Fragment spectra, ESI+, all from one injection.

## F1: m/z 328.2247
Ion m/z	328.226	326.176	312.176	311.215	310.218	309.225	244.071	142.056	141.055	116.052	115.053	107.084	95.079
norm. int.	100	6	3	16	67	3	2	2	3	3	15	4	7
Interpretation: Tentative formulas, best first: C21H30NO2+ 0.81. Top candidate: [M+H]+ of C21H29NO2. Under C21H30NO2+: main product ions: 310.218 C21H28NO+, 115.053 C9H7+, 107.084 C8H11+. Eluted at 1849 s.

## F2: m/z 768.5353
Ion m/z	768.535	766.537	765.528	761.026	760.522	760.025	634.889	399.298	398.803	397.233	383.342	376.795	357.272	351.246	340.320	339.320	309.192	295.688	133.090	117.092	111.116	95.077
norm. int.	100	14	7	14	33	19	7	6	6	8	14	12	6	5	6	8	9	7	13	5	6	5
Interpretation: Fragments with one fitting formula: 111.116 C8H15+. Eluted at 1896 s.

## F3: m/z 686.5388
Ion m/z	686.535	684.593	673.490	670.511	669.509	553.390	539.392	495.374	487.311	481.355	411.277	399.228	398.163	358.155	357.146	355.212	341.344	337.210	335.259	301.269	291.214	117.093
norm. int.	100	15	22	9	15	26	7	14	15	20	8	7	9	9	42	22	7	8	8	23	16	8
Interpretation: Precursor loses NH3 to 669.509. Eluted at 1809 s.

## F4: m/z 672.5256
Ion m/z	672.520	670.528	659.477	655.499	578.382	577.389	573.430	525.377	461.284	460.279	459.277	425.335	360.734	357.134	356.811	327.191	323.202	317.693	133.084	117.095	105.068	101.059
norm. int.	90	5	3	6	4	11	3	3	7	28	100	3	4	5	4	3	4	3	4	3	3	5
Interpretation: Tentative formulas, best first: C38H74NO6S+ 0.25. Eluted at 1770 s.

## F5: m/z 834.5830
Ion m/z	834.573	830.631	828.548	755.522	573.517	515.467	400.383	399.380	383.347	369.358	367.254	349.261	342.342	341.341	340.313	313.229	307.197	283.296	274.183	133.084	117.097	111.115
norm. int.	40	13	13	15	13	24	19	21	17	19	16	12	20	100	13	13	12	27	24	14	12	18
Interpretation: Fragments with one fitting formula: 111.115 C8H15+. Eluted at 1885 s.

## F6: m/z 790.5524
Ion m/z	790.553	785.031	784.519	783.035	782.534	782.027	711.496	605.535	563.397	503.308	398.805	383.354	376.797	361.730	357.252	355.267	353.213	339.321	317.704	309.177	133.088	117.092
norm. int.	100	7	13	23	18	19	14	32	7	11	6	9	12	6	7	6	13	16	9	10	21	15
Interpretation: Unassigned. Eluted at 1892 s.

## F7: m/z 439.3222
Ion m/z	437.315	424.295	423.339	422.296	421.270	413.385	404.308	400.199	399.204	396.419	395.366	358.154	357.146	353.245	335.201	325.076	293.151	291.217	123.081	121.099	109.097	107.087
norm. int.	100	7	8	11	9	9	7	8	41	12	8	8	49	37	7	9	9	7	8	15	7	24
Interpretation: Precursor loses NH3 to 422.296. Fragments with one fitting formula: 107.087 C8H11+. Eluted at 1803 s.

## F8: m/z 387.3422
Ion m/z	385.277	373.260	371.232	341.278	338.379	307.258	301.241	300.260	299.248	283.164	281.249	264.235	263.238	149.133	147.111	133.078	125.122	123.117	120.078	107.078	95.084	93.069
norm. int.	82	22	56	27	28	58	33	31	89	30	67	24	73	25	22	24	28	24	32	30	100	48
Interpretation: Fragments with one fitting formula: 149.133 C11H17+, 123.117 C9H15+. Eluted at 1839 s.

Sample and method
Organism: Streptomyces fradiae
MS platform: micrOTOF-Q II
Sample metadata: method: C18 reverse phase, ESI positive, micrOTOF-Q II; material: bacterial culture extract; extract: ethyl acetate; insecticidal activity class: A; medium: A1 liquid medium
Project: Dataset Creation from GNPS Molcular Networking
Keywords: Marine, Bacteria
Repository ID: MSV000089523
